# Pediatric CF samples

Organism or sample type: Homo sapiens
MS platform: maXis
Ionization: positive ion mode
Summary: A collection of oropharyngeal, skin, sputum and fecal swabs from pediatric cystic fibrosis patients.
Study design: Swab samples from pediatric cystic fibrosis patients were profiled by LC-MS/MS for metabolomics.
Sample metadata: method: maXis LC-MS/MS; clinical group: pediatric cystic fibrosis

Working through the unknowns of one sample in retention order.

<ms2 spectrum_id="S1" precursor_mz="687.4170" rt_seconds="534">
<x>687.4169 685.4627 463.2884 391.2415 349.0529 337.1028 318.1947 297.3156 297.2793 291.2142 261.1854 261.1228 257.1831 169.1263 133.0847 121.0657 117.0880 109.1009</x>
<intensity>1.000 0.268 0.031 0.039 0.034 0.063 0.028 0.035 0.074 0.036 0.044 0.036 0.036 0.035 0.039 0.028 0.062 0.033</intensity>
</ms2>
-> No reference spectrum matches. No formula scored well. By mass alone: 109.1009 C8H13+.

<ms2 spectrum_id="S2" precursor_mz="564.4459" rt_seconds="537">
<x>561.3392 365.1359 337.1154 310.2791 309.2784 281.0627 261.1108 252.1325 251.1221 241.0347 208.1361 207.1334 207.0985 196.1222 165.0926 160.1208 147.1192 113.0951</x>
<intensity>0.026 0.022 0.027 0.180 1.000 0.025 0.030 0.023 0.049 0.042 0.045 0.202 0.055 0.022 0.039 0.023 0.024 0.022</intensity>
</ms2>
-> [M+NH4]+ of C30H58O8; a weak lead is CCCCCCCCC=CCCCCCCCC(=O)OCCOCCOCCOCCOCCOCCO or something close to it.
Chance of each structure for C30H58O8 [M+NH4]+: CCCCCCCCC=CCCCCCCCC(=O)OCCOCCOCCOCCOCCOCCO 0.61 | other 0.39
Annotated peaks: m/z 309.2784 C20H37O2+

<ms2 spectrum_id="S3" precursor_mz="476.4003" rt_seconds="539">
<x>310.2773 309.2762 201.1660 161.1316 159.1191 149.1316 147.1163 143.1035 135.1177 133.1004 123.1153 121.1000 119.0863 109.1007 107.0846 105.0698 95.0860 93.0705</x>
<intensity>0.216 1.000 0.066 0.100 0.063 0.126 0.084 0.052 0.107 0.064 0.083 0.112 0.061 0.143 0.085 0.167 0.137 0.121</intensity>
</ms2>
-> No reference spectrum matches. No formula scored well. By mass alone: 161.1316 C12H17+, 149.1316 C11H17+, 147.1163 C11H15+, 133.1004 C10H13+, 121.1000 C9H13+, 109.1007 C8H13+, 107.0846 C8H11+, 105.0698 C8H9+, 95.0860 C7H11+.

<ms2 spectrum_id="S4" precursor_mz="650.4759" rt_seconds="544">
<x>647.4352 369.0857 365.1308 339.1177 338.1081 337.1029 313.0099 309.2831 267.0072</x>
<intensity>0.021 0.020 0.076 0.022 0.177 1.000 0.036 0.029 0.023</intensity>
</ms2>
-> Ion formula probably C34H69NO8P+. This scan alone may not settle the call.
Annotated peaks: m/z 337.1029 C13H22O8P+

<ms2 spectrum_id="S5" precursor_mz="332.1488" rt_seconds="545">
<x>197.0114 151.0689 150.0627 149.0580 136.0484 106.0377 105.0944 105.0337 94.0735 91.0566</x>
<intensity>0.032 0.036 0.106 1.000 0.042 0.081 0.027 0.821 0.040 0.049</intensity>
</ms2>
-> The ion is C18H22NO5+. This scan alone may not settle the call. Some main peaks are unassigned, so the spectrum may be mixed.

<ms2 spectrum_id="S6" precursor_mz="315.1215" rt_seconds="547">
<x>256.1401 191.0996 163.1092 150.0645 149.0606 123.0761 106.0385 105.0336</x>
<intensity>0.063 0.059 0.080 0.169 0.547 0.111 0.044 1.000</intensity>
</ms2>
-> [M+H]+ of C18H18O5; best candidate, uncertain: Diethylene glycol dibenzoate, O=C(OCCOCCOC(=O)c1ccccc1)c1ccccc1. This scan alone may not settle the call.
Chance of each structure for C18H18O5 [M+H]+: Diethylene glycol dibenzoate, O=C(OCCOCCOC(=O)c1ccccc1)c1ccccc1 0.68 | other 0.32
Annotated peaks: m/z 105.0336 C7H5O+

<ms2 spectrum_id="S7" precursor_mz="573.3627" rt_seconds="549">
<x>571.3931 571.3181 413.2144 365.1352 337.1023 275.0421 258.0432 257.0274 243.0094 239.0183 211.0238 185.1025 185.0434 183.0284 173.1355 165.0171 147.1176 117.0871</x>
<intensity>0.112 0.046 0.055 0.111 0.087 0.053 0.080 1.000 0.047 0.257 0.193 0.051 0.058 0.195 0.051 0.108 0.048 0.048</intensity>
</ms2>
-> Ion formula probably C30H53O10+.
Annotated peaks: m/z 413.2144 C21H33O8+ | m/z 257.0274 C10H9O8+ | m/z 239.0183 C10H7O7+ | m/z 211.0238 C9H7O6+ | m/z 185.0434 C8H9O5+ | m/z 183.0284 C8H7O5+ | m/z 165.0171 C8H5O4+

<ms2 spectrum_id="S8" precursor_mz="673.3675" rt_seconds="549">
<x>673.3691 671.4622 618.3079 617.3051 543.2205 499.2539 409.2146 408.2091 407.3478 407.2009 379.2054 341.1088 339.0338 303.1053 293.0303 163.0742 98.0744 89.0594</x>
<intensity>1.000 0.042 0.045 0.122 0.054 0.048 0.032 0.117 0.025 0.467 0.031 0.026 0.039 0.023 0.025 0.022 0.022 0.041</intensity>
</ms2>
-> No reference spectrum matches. No formula scored well. Precursor loses C4H8 to 617.3051. By mass alone: 89.0594 C4H9O2+.

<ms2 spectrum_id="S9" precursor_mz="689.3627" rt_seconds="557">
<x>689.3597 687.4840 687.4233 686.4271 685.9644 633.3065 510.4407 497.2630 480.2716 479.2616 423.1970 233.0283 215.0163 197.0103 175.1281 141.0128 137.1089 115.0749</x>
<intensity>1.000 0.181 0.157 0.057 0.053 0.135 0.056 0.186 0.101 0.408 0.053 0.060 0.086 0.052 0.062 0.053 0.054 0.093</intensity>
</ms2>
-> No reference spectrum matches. No formula scored well.

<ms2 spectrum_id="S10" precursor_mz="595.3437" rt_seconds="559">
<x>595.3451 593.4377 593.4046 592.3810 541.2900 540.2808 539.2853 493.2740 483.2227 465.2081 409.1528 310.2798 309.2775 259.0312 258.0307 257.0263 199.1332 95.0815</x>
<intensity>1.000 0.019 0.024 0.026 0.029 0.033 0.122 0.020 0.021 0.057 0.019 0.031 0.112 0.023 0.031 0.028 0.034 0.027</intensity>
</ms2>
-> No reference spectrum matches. No formula scored well.

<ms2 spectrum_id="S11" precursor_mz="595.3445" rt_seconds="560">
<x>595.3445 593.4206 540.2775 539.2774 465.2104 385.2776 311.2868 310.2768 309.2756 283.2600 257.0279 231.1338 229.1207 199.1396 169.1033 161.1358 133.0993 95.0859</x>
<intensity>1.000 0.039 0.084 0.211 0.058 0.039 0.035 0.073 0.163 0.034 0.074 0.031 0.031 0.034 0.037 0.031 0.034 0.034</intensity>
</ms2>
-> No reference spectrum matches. No formula scored well. By mass alone: 95.0859 C7H11+.

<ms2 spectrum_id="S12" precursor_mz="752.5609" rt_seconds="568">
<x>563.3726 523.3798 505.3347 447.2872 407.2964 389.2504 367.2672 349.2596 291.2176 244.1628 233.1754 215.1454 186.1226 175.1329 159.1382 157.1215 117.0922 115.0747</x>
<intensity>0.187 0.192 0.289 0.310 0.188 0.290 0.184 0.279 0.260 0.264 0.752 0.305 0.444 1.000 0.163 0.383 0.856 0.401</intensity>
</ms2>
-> Ion formula probably C43H79NO7P+. This scan alone may not settle the call.

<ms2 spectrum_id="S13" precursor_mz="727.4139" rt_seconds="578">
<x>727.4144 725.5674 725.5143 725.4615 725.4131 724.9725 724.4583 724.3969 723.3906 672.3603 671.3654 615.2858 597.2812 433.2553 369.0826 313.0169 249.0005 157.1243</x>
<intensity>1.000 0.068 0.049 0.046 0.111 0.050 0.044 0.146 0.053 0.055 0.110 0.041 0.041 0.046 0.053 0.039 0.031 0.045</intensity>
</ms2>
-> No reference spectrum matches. No formula scored well.

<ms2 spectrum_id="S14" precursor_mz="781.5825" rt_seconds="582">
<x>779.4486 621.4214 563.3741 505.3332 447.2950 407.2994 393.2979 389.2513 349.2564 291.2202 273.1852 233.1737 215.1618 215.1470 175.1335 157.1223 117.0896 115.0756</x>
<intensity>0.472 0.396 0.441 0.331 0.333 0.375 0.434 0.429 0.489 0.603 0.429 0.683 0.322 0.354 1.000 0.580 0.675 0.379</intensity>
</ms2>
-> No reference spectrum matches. No formula scored well. By mass alone: 157.1223 C9H17O2+, 115.0756 C6H11O2+.

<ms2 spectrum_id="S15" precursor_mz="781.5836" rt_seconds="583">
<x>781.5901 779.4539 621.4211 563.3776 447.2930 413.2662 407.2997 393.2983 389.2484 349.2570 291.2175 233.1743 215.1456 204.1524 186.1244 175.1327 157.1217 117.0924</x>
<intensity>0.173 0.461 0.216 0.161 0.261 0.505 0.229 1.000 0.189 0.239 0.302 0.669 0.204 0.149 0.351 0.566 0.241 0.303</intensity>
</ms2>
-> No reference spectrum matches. No formula scored well.

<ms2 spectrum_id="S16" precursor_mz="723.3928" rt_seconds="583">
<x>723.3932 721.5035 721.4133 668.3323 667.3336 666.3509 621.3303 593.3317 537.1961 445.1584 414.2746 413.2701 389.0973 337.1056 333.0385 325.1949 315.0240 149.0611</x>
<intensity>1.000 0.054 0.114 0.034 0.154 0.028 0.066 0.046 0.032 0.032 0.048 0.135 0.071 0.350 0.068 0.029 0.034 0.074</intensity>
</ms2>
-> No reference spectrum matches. No formula scored well.

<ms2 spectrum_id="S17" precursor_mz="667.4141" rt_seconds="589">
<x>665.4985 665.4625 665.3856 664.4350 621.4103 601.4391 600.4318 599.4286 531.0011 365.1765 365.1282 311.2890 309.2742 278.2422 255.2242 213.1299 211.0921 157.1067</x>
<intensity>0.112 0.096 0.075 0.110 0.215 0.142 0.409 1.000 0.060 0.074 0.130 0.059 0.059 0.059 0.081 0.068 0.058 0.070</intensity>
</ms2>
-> Ion formula probably C38H60NaO8+. This scan alone may not settle the call.
Annotated peaks: m/z 621.4103 C37H58NaO6+ | m/z 309.2742 C18H38NaO2+

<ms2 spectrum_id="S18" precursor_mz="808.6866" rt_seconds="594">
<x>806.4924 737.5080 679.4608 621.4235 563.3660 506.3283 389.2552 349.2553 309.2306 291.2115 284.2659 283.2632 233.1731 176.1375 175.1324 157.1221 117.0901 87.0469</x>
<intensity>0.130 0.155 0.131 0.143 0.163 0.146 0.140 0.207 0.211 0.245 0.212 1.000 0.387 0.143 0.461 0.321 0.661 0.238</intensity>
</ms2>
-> Ion formula probably C45H94NO10+. This scan alone may not settle the call.
Annotated peaks: m/z 309.2306 C18H31NO3+• | m/z 283.2632 C18H35O2+ | m/z 233.1731 C12H25O4+ | m/z 175.1324 C9H19O3+ | m/z 157.1221 C9H17O2+ | m/z 117.0901 C6H13O2+

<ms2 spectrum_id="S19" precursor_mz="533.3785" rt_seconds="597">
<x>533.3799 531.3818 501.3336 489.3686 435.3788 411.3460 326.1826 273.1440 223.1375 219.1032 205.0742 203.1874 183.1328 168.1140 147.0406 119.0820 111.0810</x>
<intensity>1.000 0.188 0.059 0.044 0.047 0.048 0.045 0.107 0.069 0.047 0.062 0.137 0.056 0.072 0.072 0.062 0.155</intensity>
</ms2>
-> Ion formula probably C30H54NaO6+. Another ion of the same compound would help confirm this.

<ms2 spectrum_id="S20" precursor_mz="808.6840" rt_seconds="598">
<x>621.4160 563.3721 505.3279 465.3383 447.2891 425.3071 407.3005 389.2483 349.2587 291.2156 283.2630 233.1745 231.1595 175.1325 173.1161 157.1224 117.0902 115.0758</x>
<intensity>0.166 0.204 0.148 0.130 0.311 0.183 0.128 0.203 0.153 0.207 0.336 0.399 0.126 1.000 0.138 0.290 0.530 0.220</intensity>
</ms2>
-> [M+NH4]+ of C45H90O10; a weak lead is CCCCCCCCCCCCCCCC(=O)OCCOCCOCCOCCOCCOCCOCCOCCOCCCCCCCCCCCCC or something close to it. This scan alone may not settle the call.
Chance of each structure for C45H90O10 [M+NH4]+: CCCCCCCCCCCCCCCC(=O)OCCOCCOCCOCCOCCOCCOCCOCCOCCCCCCCCCCCCC 0.58 | other 0.42
Annotated peaks: m/z 407.3005 C21H43O7+ | m/z 349.2587 C18H37O6+ | m/z 291.2156 C15H31O5+ | m/z 283.2630 C18H35O2+ | m/z 233.1745 C12H25O4+ | m/z 231.1595 C12H23O4+ | m/z 175.1325 C9H19O3+ | m/z 173.1161 C9H17O3+ | m/z 157.1224 C9H17O2+ | m/z 117.0902 C6H13O2+ | m/z 115.0758 C6H11O2+

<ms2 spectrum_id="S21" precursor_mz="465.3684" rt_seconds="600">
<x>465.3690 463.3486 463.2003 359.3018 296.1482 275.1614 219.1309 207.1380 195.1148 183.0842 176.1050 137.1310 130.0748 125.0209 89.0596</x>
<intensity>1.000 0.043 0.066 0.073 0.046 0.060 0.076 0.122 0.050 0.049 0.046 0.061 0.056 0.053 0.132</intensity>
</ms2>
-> Ion formula probably C30H50NaO2+. Another ion of the same compound would help confirm this.

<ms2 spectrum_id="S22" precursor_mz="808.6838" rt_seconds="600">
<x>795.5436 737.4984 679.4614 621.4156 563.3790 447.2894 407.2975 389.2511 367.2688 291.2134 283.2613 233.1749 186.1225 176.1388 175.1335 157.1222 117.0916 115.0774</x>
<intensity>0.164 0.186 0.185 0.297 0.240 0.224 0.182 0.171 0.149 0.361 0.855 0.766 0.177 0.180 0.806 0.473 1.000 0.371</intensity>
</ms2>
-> [M+NH4]+ of C45H90O10; a weak lead is CCCCCCCCCCCCCCCC(=O)OCCOCCOCCOCCOCCOCCOCCOCCOCCCCCCCCCCCCC or something close to it. This scan alone may not settle the call.
Chance of each structure for C45H90O10 [M+NH4]+: CCCCCCCCCCCCCCCC(=O)OCCOCCOCCOCCOCCOCCOCCOCCOCCCCCCCCCCCCC 0.58 | other 0.42
Annotated peaks: m/z 407.2975 C21H43O7+ | m/z 389.2511 C20H37O7+ | m/z 367.2688 C18H39O7+ | m/z 283.2613 C18H35O2+ | m/z 233.1749 C12H25O4+ | m/z 157.1222 C9H17O2+ | m/z 117.0916 C6H13O2+

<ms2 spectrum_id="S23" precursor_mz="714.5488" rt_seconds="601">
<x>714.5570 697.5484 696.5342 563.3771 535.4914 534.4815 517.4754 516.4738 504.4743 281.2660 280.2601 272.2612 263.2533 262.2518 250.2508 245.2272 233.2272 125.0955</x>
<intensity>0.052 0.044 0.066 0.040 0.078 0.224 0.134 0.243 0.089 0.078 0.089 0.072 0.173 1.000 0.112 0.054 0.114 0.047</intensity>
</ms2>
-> Likely the lipid HexCer 34:2;O3 (C40H75NO9, [M+H]+). This scan alone may not settle the call.
Annotated peaks: m/z 714.5570 C40H76NO9+ precursor | m/z 517.4754 C38H61+ | m/z 504.4743 C33H62NO2+ | m/z 262.2518 C18H32N+ | m/z 125.0955 C8H13O+

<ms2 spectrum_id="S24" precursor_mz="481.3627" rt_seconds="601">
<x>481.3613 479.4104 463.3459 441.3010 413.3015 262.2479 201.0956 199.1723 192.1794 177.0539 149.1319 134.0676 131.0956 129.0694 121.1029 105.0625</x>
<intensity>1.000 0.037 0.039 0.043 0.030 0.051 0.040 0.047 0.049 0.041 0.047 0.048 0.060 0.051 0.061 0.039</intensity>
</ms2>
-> Ion formula probably C30H50NaO3+. Another ion of the same compound would help confirm this.

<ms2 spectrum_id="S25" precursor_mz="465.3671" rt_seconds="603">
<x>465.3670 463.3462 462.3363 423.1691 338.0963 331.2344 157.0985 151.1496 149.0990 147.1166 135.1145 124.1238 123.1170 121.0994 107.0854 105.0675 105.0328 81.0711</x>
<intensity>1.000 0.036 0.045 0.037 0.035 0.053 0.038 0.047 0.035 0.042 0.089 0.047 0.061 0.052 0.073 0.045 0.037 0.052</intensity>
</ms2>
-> Ion formula probably C30H50NaO2+. Another ion of the same compound would help confirm this.
Annotated peaks: m/z 465.3670 C30H50NaO2+ precursor | m/z 147.1166 C11H15+ | m/z 123.1170 C9H15+ | m/z 107.0854 C8H11+ | m/z 105.0328 C7H5O+
